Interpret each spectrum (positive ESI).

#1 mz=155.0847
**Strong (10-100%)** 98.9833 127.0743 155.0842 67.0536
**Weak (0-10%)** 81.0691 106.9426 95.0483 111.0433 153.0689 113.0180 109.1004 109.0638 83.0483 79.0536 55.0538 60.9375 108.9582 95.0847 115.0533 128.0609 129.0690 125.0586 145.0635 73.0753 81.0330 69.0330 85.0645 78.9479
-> Ion formula probably C12H11+. The call may need more than this one scan. Some main peaks are unassigned, so the spectrum may be mixed. Elutes at 12.1 min.

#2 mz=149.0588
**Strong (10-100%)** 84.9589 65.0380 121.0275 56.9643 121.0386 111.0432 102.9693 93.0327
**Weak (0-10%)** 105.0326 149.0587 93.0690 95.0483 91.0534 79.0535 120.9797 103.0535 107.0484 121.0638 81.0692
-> Ion formula probably C9H9O2+. Elutes at 12.2 min.

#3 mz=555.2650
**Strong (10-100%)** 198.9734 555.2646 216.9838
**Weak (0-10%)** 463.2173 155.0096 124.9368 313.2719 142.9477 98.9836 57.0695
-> Candidate ion formulas, none certain: C28H40N2NaO8+ (score 0.14, explains 88%). Elutes at 12.2 min.

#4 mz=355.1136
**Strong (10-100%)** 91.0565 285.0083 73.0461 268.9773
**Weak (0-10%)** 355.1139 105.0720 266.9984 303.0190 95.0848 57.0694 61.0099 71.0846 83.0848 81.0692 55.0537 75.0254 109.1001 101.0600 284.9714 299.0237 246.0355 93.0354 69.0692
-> Reads as siloxane background ion. Elutes at 12.2 min.

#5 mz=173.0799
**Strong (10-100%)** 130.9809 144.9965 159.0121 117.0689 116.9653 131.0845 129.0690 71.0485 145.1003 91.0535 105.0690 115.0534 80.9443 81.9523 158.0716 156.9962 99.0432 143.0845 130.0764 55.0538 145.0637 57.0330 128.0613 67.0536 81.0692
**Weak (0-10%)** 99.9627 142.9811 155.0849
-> Ion formula probably C8H13O4+. May be an in-source fragment. Some main peaks are unassigned, so the spectrum may be mixed. Elutes at 12.2 min.

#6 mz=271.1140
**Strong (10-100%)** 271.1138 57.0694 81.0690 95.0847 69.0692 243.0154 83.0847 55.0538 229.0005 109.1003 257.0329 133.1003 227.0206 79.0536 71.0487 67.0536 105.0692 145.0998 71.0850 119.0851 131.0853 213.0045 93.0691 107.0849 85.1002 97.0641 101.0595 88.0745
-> Small ions: 145.0998 C11H13+, 133.1003 C10H13+, 119.0851 C9H11+, 109.1003 C8H13+, 107.0849 C8H11+, 105.0692 C8H9+, 101.0595 C5H9O2+, 97.0641 C6H9O+, 95.0847 C7H11+, 93.0691 C7H9+, 88.0745 C4H10NO+, 85.1002 C6H13+, 83.0847 C6H11+, 81.0690 C6H9+, 79.0536 C6H7+, 71.0850 C5H11+, 71.0487 C4H7O+, 69.0692 C5H9+, 67.0536 C5H7+, 57.0694 C4H9+, 55.0538 C4H7+. Elutes at 12.2 min.

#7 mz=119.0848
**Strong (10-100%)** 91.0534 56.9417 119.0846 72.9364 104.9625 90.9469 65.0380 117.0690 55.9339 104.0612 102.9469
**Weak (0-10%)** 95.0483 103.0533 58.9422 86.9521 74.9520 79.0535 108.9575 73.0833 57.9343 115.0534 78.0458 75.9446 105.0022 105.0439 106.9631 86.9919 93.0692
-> Ion formula probably C9H11+. Some main peaks are unassigned, so the spectrum may be mixed. Elutes at 12.2 min.

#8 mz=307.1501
**Strong (10-100%)** 307.1505 [C15H24NaO5+ precursor] 95.0846 [C7H11+] 81.0691 [C6H9+]
**Weak (0-10%)** 55.0538 [C4H7+] 289.1395 [C15H22NaO4+] 67.0538 [C5H7+] 109.1002 [C8H13+] 233.1420 121.0997 [C9H13+] 176.9616 113.8702 289.1776
-> Ion formula probably C15H24NaO5+. Elutes at 12.3 min.

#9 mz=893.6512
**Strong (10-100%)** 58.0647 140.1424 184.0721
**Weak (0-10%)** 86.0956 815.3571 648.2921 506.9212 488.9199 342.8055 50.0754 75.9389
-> Small ions: 140.1424 C9H18N+, 86.0956 C5H12N+, 58.0647 C3H8N+. Elutes at 12.3 min.

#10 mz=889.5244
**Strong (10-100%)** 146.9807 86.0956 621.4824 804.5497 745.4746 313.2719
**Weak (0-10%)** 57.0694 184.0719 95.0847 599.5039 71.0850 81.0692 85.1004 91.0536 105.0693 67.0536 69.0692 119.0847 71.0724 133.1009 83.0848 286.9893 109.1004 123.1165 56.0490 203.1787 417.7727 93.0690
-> Small ions: 105.0693 C8H9+, 95.0847 C7H11+, 91.0536 C7H7+, 86.0956 C5H12N+, 85.1004 C6H13+, 81.0692 C6H9+, 71.0850 C5H11+, 57.0694 C4H9+. Elutes at 12.3 min.

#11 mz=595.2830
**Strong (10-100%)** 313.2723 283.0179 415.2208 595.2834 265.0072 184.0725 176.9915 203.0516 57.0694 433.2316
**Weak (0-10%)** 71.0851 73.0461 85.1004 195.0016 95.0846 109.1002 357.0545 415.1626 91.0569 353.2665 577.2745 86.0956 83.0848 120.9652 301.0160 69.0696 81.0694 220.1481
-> Neutral losses: C6H12O6 to 415.2208. Small ions: 109.1002 C8H13+, 95.0846 C7H11+, 86.0956 C5H12N+, 85.1004 C6H13+, 83.0848 C6H11+, 71.0851 C5H11+, 57.0694 C4H9+. Elutes at 12.3 min.

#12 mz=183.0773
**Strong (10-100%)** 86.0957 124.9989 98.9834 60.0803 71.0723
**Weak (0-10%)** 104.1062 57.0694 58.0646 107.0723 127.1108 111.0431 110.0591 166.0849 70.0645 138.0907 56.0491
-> Small ions: 86.0957 C5H12N+. Commonly read as 86.0957 (leucine or isoleucine immonium), though other structures fit. Elutes at 12.3 min.

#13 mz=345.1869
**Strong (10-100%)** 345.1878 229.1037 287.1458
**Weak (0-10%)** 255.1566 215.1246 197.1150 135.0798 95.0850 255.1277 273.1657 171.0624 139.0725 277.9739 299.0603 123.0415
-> Small ions: 135.0798 C9H11O+, 95.0850 C7H11+. Elutes at 12.3 min.

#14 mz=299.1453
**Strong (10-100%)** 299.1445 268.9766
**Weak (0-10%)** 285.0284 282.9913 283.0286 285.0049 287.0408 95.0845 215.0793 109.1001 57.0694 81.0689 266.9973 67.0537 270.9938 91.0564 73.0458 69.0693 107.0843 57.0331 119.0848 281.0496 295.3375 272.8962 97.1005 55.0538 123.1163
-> Small ions: 123.1163 C9H15+, 119.0848 C9H11+, 109.1001 C8H13+, 107.0843 C8H11+, 97.1005 C7H13+, 95.0845 C7H11+, 81.0689 C6H9+, 69.0693 C5H9+, 67.0537 C5H7+, 57.0694 C4H9+, 57.0331 C3H5O+, 55.0538 C4H7+. Elutes at 12.3 min.

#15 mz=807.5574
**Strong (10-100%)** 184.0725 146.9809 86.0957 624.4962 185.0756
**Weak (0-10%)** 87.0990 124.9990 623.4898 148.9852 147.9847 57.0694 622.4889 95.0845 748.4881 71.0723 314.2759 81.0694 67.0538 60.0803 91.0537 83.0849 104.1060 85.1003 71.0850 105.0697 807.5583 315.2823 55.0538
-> Small ions: 86.0957 C5H12N+, 57.0694 C4H9+. Elutes at 12.3 min.

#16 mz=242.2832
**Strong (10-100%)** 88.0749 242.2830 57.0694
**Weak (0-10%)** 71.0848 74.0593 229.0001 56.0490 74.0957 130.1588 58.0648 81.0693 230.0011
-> The ion is C16H36N+. Some main peaks are unassigned, so the spectrum may be mixed. Elutes at 12.4 min.

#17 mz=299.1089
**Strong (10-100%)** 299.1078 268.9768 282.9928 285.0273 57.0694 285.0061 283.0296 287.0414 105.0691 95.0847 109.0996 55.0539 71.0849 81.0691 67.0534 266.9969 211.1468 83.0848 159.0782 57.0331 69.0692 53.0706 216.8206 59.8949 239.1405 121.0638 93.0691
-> Small ions: 121.0638 C8H9O+, 109.0996 C8H13+, 105.0691 C8H9+, 95.0847 C7H11+, 93.0691 C7H9+, 83.0848 C6H11+, 81.0691 C6H9+, 71.0849 C5H11+, 69.0692 C5H9+, 67.0534 C5H7+, 57.0694 C4H9+, 57.0331 C3H5O+, 55.0539 C4H7+. Elutes at 12.4 min.

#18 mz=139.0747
**Strong (10-100%)** 139.0743 [C8H11O2+ precursor] 121.0387 97.0639 [C6H9O+] 93.0690 [C7H9+] 55.0538 [C4H7+] 69.0329 [C4H5O+] 93.0439 95.0483 [C6H7O+] 91.0535 [C7H7+] 67.0536 [C5H7+] 83.0484 [C5H7O+] 79.0535 [C6H7+] 111.0225 55.0174 [C3H3O+] 69.0693 [C5H9+] 95.0847 [C7H11+] 121.1001 125.0382 111.0432 [C6H7O2+]
**Weak (0-10%)** 65.0380 [C5H5+] 122.0593 105.0438 77.0379 [C6H5+] 94.0644 111.0795 [C7H11O+] 95.0595 112.9987 57.0695 [C4H9+]
-> C8H11O2+; most likely C8H10O2 as [M+H]+. No structure assigned. Elutes at 12.4 min.

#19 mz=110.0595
**Strong (10-100%)** 110.0591 [C6H8NO+ precursor] 82.0643 [C5H8N+] 67.0410 65.0379 [C5H5+] 96.0435 [C5H6NO+] 55.0538 [C4H7+]
**Weak (0-10%)** 80.0487 [C5H6N+] 82.0403 95.0437 95.0356 [C5H5NO+•] 67.0536 [C5H7+] 82.0725 68.0570 81.0328 [C5H5O+] 55.0286 92.0486 [C6H6N+] 80.0569 68.0489 [C4H6N+] 53.0382 [C4H5+] 55.0173 [C3H3O+] 54.0334 [C3H4N+] 56.0489 [C3H6N+] 78.0329 [C5H4N+] 66.0416 83.0598 92.0569 93.0692 96.0508
-> C6H8NO+; most likely C6H7NO as [M+H]+. No structure assigned. Elutes at 12.4 min.

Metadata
Instrument: Orbitrap Fusion Lumos
Study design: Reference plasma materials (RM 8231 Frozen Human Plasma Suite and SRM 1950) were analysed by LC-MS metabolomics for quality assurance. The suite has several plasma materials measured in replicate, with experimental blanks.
Method: C18 HSS T3, positive mode
Run type: blank
Study: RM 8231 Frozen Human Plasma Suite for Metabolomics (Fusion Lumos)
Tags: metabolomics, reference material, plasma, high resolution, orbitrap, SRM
